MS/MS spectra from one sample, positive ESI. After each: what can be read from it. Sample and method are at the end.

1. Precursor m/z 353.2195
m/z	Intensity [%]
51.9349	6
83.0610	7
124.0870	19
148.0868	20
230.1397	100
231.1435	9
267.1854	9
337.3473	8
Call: Small ions: 148.0868 C8H10N3+, 124.0870 C6H10N3+, 83.0610 C4H7N2+. Observed at 113 s.

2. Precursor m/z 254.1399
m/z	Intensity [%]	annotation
131.8821	6
172.0867	11	C10H10N3+ (loss of C4H6N2)
213.1130	12	C12H13N4+ (loss of C2H3N)
254.1397	100	C14H16N5+ (precursor)
Call: Ion formula probably C14H16N5+. Observed at 113 s.

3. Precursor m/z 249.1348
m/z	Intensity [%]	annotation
60.9307	3
84.9604	6
89.8692	3
124.0871	100	C6H10N3+
125.0711	15	C6H9N2O+
125.0909	6
148.0869	11	C8H10N3+
165.1134	6	C8H13N4+ (loss of C4H4O2)
166.0973	13	C8H12N3O+ (loss of C4H5NO)
190.0978	10	C10H12N3O+ (loss of C2H5NO)
207.1244	21	C10H15N4O+ (loss of C2H2O)
249.1344	13	C12H17N4O2+ (precursor)
Call: Ion formula probably C12H17N4O2+. Observed at 120 s.

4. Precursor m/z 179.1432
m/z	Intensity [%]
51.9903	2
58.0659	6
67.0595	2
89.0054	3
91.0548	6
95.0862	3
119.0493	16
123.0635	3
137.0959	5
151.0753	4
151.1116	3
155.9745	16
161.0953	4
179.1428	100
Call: Ion formula probably C12H19O+. Observed at 121 s.

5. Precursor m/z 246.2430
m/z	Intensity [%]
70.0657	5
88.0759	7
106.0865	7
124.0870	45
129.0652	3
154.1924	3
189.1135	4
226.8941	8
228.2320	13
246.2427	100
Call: The ion is C14H32NO2+. This scan alone may not settle the call. Observed at 124 s.

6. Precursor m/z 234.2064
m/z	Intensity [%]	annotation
56.0502	6	C3H6N+
57.0707	5	C4H9+
57.9454	5
71.0866	5	C5H11+
122.0816	6	C4H12NO3+
127.8500	6
179.0703	8
180.0776	8
186.1852	43	C11H24NO+ (loss of CH4O2)
193.0860	9
234.2059	100	C12H28NO3+ (precursor)
Call: C12H28NO3+; most likely C12H27NO3 as [M+H]+. No structure assigned. Observed at 126 s.
Structure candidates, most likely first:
- 2-hydroxylauric acid, CCCCCCCCCCC(O)C(=O)O as [M+NH4]+ (0.19)
- 3-hydroxylauric acid, CCCCCCCCCC(O)CC(=O)O as [M+NH4]+ (0.05)
- 2-(hydroxymethyl)-2-(octylamino)propane-1,3-diol, CCCCCCCCNC(CO)(CO)CO as [M+H]+ (0.03)
- something else (0.73)

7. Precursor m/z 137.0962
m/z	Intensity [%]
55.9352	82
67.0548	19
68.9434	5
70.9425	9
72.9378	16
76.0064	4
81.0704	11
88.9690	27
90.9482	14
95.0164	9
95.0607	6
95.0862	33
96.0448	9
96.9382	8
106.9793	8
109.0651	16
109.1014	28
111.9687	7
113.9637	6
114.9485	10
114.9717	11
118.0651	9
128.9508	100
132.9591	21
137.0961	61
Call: Ion formula probably C9H13O+. Much of the strong signal is not assigned to this ion. Observed at 128 s.

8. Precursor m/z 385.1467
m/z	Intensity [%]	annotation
50.8945	2
83.0101	3	C2H4NaO2+
123.0415	6	C5H8NaO2+
195.0630	22	C8H12NaO4+
213.0735	33	C8H14NaO5+
281.0993	30	C12H18NaO6+
286.3560	4
299.1102	27	C12H20NaO7+ (loss of C4H6O2)
385.1464	100	C16H26NaO9+ (precursor)
Call: Tentatively CC(O)CC(=O)OC(C)CC(=O)OC(C)CC(=O)OC(C)CC(=O)O (C16H26O9, [M+Na]+). Class: Carboxylic acids and derivatives. Observed at 129 s.
Structure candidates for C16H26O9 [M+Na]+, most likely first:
- CC(O)CC(=O)OC(C)CC(=O)OC(C)CC(=O)OC(C)CC(=O)O (0.62)
- something else (0.38)

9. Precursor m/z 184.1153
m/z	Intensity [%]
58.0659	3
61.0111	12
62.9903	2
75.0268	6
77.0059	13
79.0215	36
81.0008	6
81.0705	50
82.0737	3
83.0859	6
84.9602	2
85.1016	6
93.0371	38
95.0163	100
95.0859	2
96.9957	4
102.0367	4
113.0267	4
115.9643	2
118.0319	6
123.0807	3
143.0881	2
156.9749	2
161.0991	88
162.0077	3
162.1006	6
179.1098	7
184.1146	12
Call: Small ions: 85.1016 C6H13+, 83.0859 C6H11+, 81.0705 C6H9+. Observed at 129 s.

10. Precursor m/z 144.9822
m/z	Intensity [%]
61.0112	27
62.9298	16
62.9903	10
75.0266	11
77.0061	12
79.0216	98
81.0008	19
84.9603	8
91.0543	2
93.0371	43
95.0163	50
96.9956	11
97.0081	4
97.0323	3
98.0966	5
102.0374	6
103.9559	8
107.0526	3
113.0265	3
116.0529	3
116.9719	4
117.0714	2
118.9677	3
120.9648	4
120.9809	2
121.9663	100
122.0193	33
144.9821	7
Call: Likely inorganic or metal-containing ion. This scan alone may not settle the call. Observed at 132 s.

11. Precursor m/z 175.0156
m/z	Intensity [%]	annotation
53.0393	5	C4H5+
86.9041	2
92.9007	4
95.0496	43	C6H7O+ (loss of HPO3)
105.0454	3
119.0854	5
133.1012	4
133.9269	2
151.9375	18
169.9506	2
175.0154	100	C6H8O4P+ (precursor)
Call: Tentatively Phenylphosphoric acid, O=P(O)(O)Oc1ccccc1 (C6H7O4P, [M+H]+). This spectrum alone may not be enough to confirm it. Observed at 135 s.
Structure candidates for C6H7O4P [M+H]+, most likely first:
- Phenylphosphoric acid, O=P(O)(O)Oc1ccccc1 (0.56)
- something else (0.44)

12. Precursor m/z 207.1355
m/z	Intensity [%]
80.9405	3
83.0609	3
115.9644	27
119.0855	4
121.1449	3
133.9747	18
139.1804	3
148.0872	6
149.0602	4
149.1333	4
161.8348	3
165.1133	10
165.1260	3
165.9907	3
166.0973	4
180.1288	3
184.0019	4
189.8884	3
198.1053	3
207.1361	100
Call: Neutral losses: C2H2O to 165.1260. Small ions: 166.0973 C8H12N3O+, 148.0872 C8H10N3+. Observed at 137 s.

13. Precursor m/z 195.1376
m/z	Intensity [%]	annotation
57.0706	100	C4H9+
58.0659	17
72.9378	17
83.0862	9	C6H11+
93.0703	13	C7H9+
95.0861	35	C7H11+
107.0493	8	C7H7O+ (loss of C5H12O)
107.0860	13	C8H11+ (loss of C4H8O2)
109.1015	85	C8H13+ (loss of C4H6O2)
111.0807	50	C7H11O+ (loss of C5H8O)
113.9638	100
116.9682	9
121.1015	11	C9H13+ (loss of C3H6O2)
123.1169	12	C9H15+ (loss of C3H4O2)
125.0962	20	C8H13O+ (loss of C4H6O)
131.9742	67
135.0438	50
136.0473	11
137.0960	11	C9H13O+ (loss of C3H6O)
138.0663	37
139.0388	10
139.0755	22	C8H11O2+ (loss of C4H8)
149.1324	46	C11H17+ (loss of CH2O2)
151.1478	16	C11H19+ (loss of CO2)
153.0908	14	C9H13O2+ (loss of C3H6)
154.9901	11
167.1433	36	C11H19O+ (loss of CO)
195.1385	23	C12H19O2+ (precursor)
Call: C12H19O2+; most likely C12H18O2 as [M+H]+. No structure assigned. Observed at 140 s.

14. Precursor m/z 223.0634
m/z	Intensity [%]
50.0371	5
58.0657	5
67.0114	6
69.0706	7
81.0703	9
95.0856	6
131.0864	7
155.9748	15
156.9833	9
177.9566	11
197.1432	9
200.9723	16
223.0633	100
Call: Likely inorganic or metal-containing ion. This scan alone may not settle the call. Observed at 140 s.

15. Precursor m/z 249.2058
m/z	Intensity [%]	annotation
55.9333	79
57.0706	74	C4H9+
59.0499	86	C3H7O+
109.1015	75	C8H13+
170.9032	100
Call: C13H29O4+; most likely C13H28O4 as [M+H]+. No structure assigned. Class: Organooxygen compounds. This scan alone may not settle the call. Observed at 142 s.
Structure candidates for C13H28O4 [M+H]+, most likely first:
- 2-[2-(2-butoxypropoxy)propoxy]propan-1-ol, CCCCOC(C)COC(C)COC(C)CO (0.05)
- 3-[3-(3-butoxypropoxy)propoxy]propan-1-ol, CCCCOCCCOCCCOCCCO (0.05)
- something else (0.90)

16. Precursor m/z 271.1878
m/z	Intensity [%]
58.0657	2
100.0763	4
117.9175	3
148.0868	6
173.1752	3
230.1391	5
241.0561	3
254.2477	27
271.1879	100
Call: Ion formula probably C13H28NaO4+. Another ion of the same compound would help confirm this. Observed at 142 s.

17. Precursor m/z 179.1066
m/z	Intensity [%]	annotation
57.0343	78	C3H5O+
58.0658	5
81.0706	3
91.0545	4	C7H7+ (loss of C4H8O2)
95.0861	2
96.9380	4
102.9486	4
109.0651	2
109.1019	3	C8H13+ (loss of C3H2O2)
113.9636	3
116.9724	3
119.0493	8	C8H7O+ (loss of C3H8O)
121.1013	2
123.1171	2
126.9725	3
128.9505	4
131.9748	4
132.9587	6
133.0650	3
137.0961	8	C9H13O+ (loss of C2H2O)
137.9641	3
141.9588	3
146.9612	3
151.0752	19	C9H11O2+ (loss of C2H4)
155.9747	32
156.9756	2
161.0959	3	C11H13O+ (loss of H2O)
179.1065	100	C11H15O2+ (precursor)
Call: C11H15O2+; most likely C11H14O2 as [M+H]+. No structure assigned. This scan alone may not settle the call. Observed at 144 s.
Structure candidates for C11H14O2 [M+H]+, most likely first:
- Methyl eugenol, C=CCc1ccc(OC)c(OC)c1 (0.17)
- Methyl isoeugenol, CC=Cc1ccc(OC)c(OC)c1 (0.08)
- 1-phenylethyl propionate, CCC(=O)OC(C)c1ccccc1 (0.08)
- something else (0.67)

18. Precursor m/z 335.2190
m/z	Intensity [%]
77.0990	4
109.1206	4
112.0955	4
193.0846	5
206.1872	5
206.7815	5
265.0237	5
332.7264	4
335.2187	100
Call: C18H32NaO4+; most likely C18H32O4 as [M+Na]+. No structure assigned. Observed at 145 s.

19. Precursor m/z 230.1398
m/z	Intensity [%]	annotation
57.0706	6	C4H9+
58.0659	11	C3H8N+
62.0607	5
71.0863	2	C5H11+
123.8631	2
124.0872	6	C6H10N3+
148.0867	8	C8H10N3+ (loss of C4H6N2)
149.0818	3	C7H9N4+ (loss of C5H7N)
154.0665	2
189.1139	3	C10H13N4+ (loss of C2H3N)
202.2159	11
212.2005	5
212.2374	5
230.1398	100	C12H16N5+ (precursor)
Call: Ion formula probably C12H16N5+. Observed at 146 s.

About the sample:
Source given for the study: Rattus norvegicus
Acquired on: Q Exactive
This injection: method: wash method
Data set: ONR Primary - Stool and Plasma
MassIVE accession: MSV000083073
